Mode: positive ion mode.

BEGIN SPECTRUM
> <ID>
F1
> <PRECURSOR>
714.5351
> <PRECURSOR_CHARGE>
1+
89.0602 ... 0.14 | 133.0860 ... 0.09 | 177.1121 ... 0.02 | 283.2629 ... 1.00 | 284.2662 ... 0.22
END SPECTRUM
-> Likely CCCCCCCCCCCCCCCC(=O)OCCOCCOCCOCCOCCOCCOCCOCCOCCOCCO or a close isomer (C36H72O12, [M+NH4]+). (p = 0.74). RT = 5.7 min.
Possible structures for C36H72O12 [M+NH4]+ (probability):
- CCCCCCCCCCCCCCCC(=O)OCCOCCOCCOCCOCCOCCOCCOCCOCCOCCO: 0.74
- something else: 0.26
Fragment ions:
- m/z 89.0602 C4H9O2+
- m/z 283.2629 C18H35O2+

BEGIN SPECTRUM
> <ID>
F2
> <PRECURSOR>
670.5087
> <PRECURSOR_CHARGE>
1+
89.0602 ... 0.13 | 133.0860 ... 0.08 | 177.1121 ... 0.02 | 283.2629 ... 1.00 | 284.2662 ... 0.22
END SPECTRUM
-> Likely CCCCCCCCCCCCCCCC(=O)OCCOCCOCCOCCOCCOCCOCCOCCOCCO or a close isomer (C34H68O11, [M+NH4]+). (p = 0.71). RT = 5.8 min.
Possible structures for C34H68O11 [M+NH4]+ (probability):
- CCCCCCCCCCCCCCCC(=O)OCCOCCOCCOCCOCCOCCOCCOCCOCCO: 0.71
- something else: 0.29
Fragment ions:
- m/z 89.0602 C4H9O2+
- m/z 283.2629 C18H35O2+

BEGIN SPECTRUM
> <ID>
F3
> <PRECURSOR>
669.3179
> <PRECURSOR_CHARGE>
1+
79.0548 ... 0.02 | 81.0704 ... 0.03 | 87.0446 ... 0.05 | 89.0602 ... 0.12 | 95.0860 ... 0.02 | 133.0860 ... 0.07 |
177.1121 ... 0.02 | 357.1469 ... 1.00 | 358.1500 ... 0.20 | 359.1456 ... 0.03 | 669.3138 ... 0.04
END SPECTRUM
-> Small ions: 89.0602 C4H9O2+. Ranked ion formulas (unconfirmed): C37H50O9P+ (97% of fragment height). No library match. RT = 5.0 min

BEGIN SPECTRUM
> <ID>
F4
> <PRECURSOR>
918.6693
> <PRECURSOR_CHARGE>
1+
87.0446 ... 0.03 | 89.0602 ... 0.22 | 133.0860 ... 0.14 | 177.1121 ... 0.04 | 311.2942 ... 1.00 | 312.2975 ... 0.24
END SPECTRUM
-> Likely CCCCCCCCCCCCCCCCCC(=O)OCCOCCOCCOCCOCCOCCOCCOCCOCCOCCOCCOCCOCCOCCO or a close isomer (C46H92O16, [M+NH4]+). (p = 0.70). RT = 5.9 min.
Possible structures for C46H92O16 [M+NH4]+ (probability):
- CCCCCCCCCCCCCCCCCC(=O)OCCOCCOCCOCCOCCOCCOCCOCCOCCOCCOCCOCCOCCOCCO: 0.70
- something else: 0.30
Fragment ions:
- m/z 89.0602 C4H9O2+
- m/z 311.2942 C20H39O2+

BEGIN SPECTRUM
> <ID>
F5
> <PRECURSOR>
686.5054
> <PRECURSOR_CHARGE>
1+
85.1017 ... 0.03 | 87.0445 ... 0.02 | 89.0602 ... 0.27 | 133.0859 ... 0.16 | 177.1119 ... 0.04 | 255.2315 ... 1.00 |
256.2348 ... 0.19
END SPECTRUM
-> Tentatively CCCCCCCCCCCCCC(=O)OCCOCCOCCOCCOCCOCCOCCOCCOCCOCCO or a related isomer (C34H68O12, [M+NH4]+). (p = 0.63). RT = 5.5 min.
Possible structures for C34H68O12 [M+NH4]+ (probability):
- CCCCCCCCCCCCCC(=O)OCCOCCOCCOCCOCCOCCOCCOCCOCCOCCO: 0.63
- something else: 0.37
Fragment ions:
- m/z 89.0602 C4H9O2+
- m/z 255.2315 C16H31O2+

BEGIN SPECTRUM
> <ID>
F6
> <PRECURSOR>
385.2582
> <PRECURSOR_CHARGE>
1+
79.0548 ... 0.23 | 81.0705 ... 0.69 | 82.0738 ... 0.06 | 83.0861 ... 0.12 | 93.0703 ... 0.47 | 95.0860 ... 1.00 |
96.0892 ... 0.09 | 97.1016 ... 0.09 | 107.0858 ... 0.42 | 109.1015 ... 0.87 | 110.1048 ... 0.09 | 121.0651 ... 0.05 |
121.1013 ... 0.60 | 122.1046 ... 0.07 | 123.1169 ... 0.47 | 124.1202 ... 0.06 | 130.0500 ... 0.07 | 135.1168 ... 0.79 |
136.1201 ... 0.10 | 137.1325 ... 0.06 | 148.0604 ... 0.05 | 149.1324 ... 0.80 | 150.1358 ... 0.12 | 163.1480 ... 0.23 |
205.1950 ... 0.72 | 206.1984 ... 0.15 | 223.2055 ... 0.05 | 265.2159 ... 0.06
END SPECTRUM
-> C21H37O6+; most likely C21H36O6 as [M+H]+. No structure assigned. (p = 0.83). RT = 5.3 min.
Fragment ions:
- m/z 79.0548 C6H7+
- m/z 81.0705 C6H9+
- m/z 83.0861 C6H11+
- m/z 93.0703 C7H9+
- m/z 95.0860 C7H11+
- m/z 97.1016 C7H13+
- m/z 107.0858 C8H11+
- m/z 109.1015 C8H13+
- m/z 121.0651 C8H9O+
- m/z 121.1013 C9H13+
- m/z 123.1169 C9H15+
- m/z 135.1168 C10H15+
- m/z 137.1325 C10H17+
- m/z 149.1324 C11H17+
- m/z 163.1480 C12H19+
- m/z 205.1950 C15H25+ loss of C6H12O6
- m/z 223.2055 C15H27O+ loss of C6H10O5
- m/z 265.2159 C17H29O2+ loss of C4H8O4

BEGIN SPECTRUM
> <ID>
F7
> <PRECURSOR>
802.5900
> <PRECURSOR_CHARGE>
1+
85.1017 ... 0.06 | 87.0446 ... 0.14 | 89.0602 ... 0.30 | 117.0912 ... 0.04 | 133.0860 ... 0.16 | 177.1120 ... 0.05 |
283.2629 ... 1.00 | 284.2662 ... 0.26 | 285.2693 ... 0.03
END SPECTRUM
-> Likely CCCCCCCCCCCCCCCC(=O)OCCOCCOCCOCCOCCOCCOCCOCCOCCOCCOCCOCCO or a close isomer (C40H80O14, [M+NH4]+). (p = 0.72). RT = 5.8 min.
Possible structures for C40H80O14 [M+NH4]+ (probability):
- CCCCCCCCCCCCCCCC(=O)OCCOCCOCCOCCOCCOCCOCCOCCOCCOCCOCCOCCO: 0.72
- something else: 0.28
Fragment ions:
- m/z 85.1017 C6H13+
- m/z 87.0446 C4H7O2+
- m/z 89.0602 C4H9O2+
- m/z 117.0912 C6H13O2+
- m/z 283.2629 C18H35O2+

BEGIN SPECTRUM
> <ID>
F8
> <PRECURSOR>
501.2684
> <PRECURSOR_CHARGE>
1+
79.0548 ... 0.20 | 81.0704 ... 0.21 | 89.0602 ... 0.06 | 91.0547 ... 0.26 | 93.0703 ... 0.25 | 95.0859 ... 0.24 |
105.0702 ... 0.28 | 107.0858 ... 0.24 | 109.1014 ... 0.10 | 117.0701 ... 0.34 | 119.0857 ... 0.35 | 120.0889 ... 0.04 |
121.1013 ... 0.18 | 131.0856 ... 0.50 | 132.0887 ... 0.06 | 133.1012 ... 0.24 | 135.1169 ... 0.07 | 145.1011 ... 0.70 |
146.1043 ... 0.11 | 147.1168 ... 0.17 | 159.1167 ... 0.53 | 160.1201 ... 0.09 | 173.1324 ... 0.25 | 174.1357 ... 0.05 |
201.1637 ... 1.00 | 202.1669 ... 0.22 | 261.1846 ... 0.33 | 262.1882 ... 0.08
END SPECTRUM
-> C25H41O10+; most likely C25H40O10 as [M+H]+. No structure assigned. (p = 0.80). RT = 5.0 min.
Fragment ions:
- m/z 79.0548 C6H7+
- m/z 81.0704 C6H9+
- m/z 89.0602 C4H9O2+
- m/z 91.0547 C7H7+
- m/z 93.0703 C7H9+
- m/z 95.0859 C7H11+
- m/z 105.0702 C8H9+
- m/z 107.0858 C8H11+
- m/z 109.1014 C8H13+
- m/z 117.0701 C9H9+
- m/z 119.0857 C9H11+
- m/z 121.1013 C9H13+
- m/z 131.0856 C10H11+
- m/z 135.1169 C10H15+
- m/z 145.1011 C11H13+
- m/z 147.1168 C11H15+
- m/z 159.1167 C12H15+
- m/z 173.1324 C13H17+
- m/z 201.1637 C15H21+
- m/z 261.1846 C17H25O2+

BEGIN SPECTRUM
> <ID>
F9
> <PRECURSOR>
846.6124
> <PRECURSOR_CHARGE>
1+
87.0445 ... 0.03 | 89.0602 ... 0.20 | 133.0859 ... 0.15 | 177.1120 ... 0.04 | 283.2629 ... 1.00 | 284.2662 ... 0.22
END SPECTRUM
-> Likely CCCCCCCCCCCCCCCC(=O)OCCOCCOCCOCCOCCOCCOCCOCCOCCOCCOCCOCCOCCO or a close isomer (C42H84O15, [M+NH4]+). (p = 0.74). RT = 5.7 min.
Possible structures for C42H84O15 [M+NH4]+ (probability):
- CCCCCCCCCCCCCCCC(=O)OCCOCCOCCOCCOCCOCCOCCOCCOCCOCCOCCOCCOCCO: 0.74
- something else: 0.26
Fragment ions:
- m/z 89.0602 C4H9O2+
- m/z 283.2629 C18H35O2+

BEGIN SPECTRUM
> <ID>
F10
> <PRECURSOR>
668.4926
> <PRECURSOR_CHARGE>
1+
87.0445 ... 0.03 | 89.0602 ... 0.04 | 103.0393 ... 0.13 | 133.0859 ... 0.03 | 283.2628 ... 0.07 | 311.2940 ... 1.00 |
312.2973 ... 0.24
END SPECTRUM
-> Likely CCCCCCCCCCCCCCCCCC(=O)OCCOCCOCCOCCOCCOCCOCCOCC(=O)O or a close isomer (C34H66O11, [M+NH4]+). (p = 0.72). RT = 5.9 min.
Possible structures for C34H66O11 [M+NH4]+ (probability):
- CCCCCCCCCCCCCCCCCC(=O)OCCOCCOCCOCCOCCOCCOCCOCC(=O)O: 0.72
- something else: 0.28
Fragment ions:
- m/z 89.0602 C4H9O2+
- m/z 103.0393 C4H7O3+
- m/z 283.2628 C18H35O2+
- m/z 311.2940 C20H39O2+

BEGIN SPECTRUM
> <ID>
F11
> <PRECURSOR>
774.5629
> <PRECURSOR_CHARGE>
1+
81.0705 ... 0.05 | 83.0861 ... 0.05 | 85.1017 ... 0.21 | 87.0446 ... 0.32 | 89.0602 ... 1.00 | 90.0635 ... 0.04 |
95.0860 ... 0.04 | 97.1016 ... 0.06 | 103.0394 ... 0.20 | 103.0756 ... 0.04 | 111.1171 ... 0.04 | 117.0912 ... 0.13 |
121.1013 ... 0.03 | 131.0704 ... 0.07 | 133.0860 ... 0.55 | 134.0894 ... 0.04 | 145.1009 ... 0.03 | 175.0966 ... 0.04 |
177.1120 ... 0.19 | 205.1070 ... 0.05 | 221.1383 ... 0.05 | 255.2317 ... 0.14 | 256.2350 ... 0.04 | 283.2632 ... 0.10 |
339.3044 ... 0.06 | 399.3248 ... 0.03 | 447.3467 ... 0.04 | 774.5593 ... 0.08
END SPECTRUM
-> Ion formula probably C38H80NO14+. This scan alone may not settle the call. (p = 0.71). RT = 5.7 min.
Possible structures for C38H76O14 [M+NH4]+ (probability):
- CCCCCCCCCCCCCCOCCOCCOCCOCCOCCOCCOCCOCCOCCOCCOCCOCC(=O)O: 0.10
- CCCCCCCCCCCCOCCOCCOCCOCCOCCOCCOCCOCCOCCOCCOCCOCCC(=O)OC: 0.03
- something else: 0.87
Fragment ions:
- m/z 81.0705 C6H9+
- m/z 83.0861 C6H11+
- m/z 85.1017 C6H13+
- m/z 87.0446 C4H7O2+
- m/z 89.0602 C4H9O2+
- m/z 95.0860 C7H11+
- m/z 97.1016 C7H13+
- m/z 103.0394 C4H7O3+
- m/z 117.0912 C6H13O2+
- m/z 131.0704 C6H11O3+
- m/z 175.0966 C8H15O4+
- m/z 205.1070 C9H17O5+
- m/z 221.1383 C10H21O5+
- m/z 255.2317 C16H31O2+
- m/z 283.2632 C18H35O2+
- m/z 339.3044 C25H39+
- m/z 774.5593 C38H80NO14+ precursor

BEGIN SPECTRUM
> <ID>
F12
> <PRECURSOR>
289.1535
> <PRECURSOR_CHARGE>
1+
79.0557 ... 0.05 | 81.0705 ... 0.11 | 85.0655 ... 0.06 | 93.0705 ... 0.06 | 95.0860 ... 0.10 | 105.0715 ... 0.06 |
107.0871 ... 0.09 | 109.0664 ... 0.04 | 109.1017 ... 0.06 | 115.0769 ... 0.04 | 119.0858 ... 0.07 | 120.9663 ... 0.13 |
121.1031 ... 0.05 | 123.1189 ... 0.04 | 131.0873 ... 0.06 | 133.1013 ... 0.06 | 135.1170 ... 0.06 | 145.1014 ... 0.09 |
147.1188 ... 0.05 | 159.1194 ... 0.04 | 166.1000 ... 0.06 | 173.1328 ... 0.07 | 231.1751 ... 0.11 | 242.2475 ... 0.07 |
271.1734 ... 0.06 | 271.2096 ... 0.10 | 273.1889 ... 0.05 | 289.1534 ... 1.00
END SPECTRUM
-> Small ions: 173.1328 C13H17+, 145.1014 C11H13+, 135.1170 C10H15+, 119.0858 C9H11+, 115.0769 C6H11O2+, 109.1017 C8H13+, 95.0860 C7H11+, 93.0705 C7H9+, 81.0705 C6H9+, 79.0557 C6H7+. No formula scored well. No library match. RT = 5.0 min

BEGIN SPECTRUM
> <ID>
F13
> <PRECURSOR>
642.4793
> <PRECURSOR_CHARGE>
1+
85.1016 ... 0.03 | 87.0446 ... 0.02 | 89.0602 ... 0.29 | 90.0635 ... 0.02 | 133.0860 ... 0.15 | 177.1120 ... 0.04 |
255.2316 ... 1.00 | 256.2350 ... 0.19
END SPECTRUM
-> Tentatively CCCCCCCCCCCCCC(=O)OCCOCCOCCOCCOCCOCCOCCOCCOCCO or a related isomer (C32H64O11, [M+NH4]+). (p = 0.69). RT = 5.6 min.
Possible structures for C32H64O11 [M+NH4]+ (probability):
- CCCCCCCCCCCCCC(=O)OCCOCCOCCOCCOCCOCCOCCOCCOCCO: 0.69
- something else: 0.31
Fragment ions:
- m/z 89.0602 C4H9O2+
- m/z 255.2316 C16H31O2+

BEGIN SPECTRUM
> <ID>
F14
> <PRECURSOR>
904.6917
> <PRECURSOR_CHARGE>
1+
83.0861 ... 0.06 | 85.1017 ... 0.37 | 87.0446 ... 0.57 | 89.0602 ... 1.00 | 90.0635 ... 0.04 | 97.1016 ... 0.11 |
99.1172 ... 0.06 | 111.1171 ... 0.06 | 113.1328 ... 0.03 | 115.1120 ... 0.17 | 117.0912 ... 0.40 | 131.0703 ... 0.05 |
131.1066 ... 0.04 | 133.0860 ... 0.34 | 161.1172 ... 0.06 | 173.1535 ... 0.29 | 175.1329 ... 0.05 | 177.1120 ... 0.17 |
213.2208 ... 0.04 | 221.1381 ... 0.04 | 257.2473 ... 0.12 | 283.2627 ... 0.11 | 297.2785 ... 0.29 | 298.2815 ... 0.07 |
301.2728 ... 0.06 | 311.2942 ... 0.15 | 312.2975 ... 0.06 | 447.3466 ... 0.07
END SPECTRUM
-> C46H98NO15+; most likely C46H94O15 as [M+NH4]+. No structure assigned. (p = 0.73). RT = 5.9 min.
Fragment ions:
- m/z 83.0861 C6H11+
- m/z 85.1017 C6H13+
- m/z 87.0446 C4H7O2+
- m/z 89.0602 C4H9O2+
- m/z 97.1016 C7H13+
- m/z 99.1172 C7H15+
- m/z 111.1171 C8H15+
- m/z 115.1120 C7H15O+
- m/z 117.0912 C6H13O2+
- m/z 131.0703 C6H11O3+
- m/z 161.1172 C8H17O3+
- m/z 173.1535 C10H21O2+
- m/z 175.1329 C9H19O3+
- m/z 213.2208 C14H29O+
- m/z 221.1381 C10H21O5+
- m/z 257.2473 C16H33O2+
- m/z 283.2627 C18H35O2+
- m/z 297.2785 C19H37O2+
- m/z 301.2728 C18H37O3+
- m/z 311.2942 C20H39O2+
- m/z 447.3466 C28H47O4+

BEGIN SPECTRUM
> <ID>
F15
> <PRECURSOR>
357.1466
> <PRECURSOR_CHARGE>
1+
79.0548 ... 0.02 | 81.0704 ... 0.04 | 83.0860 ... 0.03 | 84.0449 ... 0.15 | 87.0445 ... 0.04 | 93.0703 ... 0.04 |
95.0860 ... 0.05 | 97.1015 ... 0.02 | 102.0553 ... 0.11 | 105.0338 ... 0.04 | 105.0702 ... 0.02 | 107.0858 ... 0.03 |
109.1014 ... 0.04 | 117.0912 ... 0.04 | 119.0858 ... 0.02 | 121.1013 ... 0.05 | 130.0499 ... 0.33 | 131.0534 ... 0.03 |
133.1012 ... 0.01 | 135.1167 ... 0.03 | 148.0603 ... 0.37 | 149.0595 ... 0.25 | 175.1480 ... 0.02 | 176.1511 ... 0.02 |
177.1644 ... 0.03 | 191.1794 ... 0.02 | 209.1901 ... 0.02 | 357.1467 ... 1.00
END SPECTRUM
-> Small ions: 130.0499 C5H8NO3+, 121.1013 C9H13+, 119.0858 C9H11+, 109.1014 C8H13+, 107.0858 C8H11+, 102.0553 C4H8NO2+, 95.0860 C7H11+, 93.0703 C7H9+, 87.0445 C4H7O2+, 84.0449 C4H6NO+, 83.0860 C6H11+, 81.0704 C6H9+, 79.0548 C6H7+. Often a marker: 84.0449 (glutamate or glutamine fragment); isomers are possible. Ranked ion formulas (unconfirmed): C16H25N2O5S+ (100% of fragment height). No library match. RT = 5.0 min

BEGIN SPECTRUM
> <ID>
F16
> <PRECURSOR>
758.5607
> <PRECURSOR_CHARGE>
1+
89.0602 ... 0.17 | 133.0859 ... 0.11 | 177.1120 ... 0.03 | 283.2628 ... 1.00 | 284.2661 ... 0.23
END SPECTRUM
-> Likely CCCCCCCCCCCCCCCC(=O)OCCOCCOCCOCCOCCOCCOCCOCCOCCOCCOCCO or a close isomer (C38H76O13, [M+NH4]+). Class: Fatty Acyls. (p = 0.72). RT = 5.7 min.
Possible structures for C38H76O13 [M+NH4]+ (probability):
- CCCCCCCCCCCCCCCC(=O)OCCOCCOCCOCCOCCOCCOCCOCCOCCOCCOCCO: 0.72
- something else: 0.28
Fragment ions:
- m/z 89.0602 C4H9O2+
- m/z 283.2628 C18H35O2+

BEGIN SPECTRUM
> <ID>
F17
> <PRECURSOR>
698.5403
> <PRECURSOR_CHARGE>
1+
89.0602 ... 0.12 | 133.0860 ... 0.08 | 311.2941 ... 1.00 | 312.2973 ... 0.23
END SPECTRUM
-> Likely CCCCCCCCCCCCCCCCCC(=O)OCCOCCOCCOCCOCCOCCOCCOCCOCCO or a close isomer (C36H72O11, [M+NH4]+). (p = 0.74). RT = 6.0 min.
Possible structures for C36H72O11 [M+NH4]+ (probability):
- CCCCCCCCCCCCCCCCCC(=O)OCCOCCOCCOCCOCCOCCOCCOCCOCCO: 0.74
- something else: 0.26
Fragment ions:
- m/z 89.0602 C4H9O2+
- m/z 311.2941 C20H39O2+

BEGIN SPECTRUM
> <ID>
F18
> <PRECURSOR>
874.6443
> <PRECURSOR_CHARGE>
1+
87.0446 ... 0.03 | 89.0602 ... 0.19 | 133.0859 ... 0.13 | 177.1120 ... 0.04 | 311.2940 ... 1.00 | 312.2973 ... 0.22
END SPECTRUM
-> C44H92NO15+; most likely C44H88O15 as [M+NH4]+. No structure assigned. (p = 0.89). RT = 5.9 min.
Possible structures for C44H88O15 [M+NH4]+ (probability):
- CCCCCCCCCCCCCCCCCC(=O)OCCOCCOCCOCCOCCOCCOCCOCCOCCOCCOCCOCCOCCO (in silico): 0.22
- something else: 0.78
Fragment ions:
- m/z 89.0602 C4H9O2+
- m/z 311.2940 C20H39O2+

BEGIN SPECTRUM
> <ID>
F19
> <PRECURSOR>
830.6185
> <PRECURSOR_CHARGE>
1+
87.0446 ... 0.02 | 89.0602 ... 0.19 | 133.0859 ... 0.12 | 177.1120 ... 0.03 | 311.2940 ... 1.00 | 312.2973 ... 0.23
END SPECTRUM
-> Likely CCCCCCCCCCCCCCCCCC(=O)OCCOCCOCCOCCOCCOCCOCCOCCOCCOCCOCCOCCO or a close isomer (C42H84O14, [M+NH4]+). (p = 0.73). RT = 5.9 min.
Possible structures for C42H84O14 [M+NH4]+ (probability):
- CCCCCCCCCCCCCCCCCC(=O)OCCOCCOCCOCCOCCOCCOCCOCCOCCOCCOCCOCCO: 0.73
- something else: 0.27
Fragment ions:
- m/z 89.0602 C4H9O2+
- m/z 311.2940 C20H39O2+

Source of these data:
Sample origin: Homo sapiens
MS platform: Q Exactive
Preparation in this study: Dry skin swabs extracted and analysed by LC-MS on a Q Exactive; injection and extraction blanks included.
Time: 6 days since placement
Clinical group: post rupture
Material: skin swab, left hip (dry swab)
Dataset: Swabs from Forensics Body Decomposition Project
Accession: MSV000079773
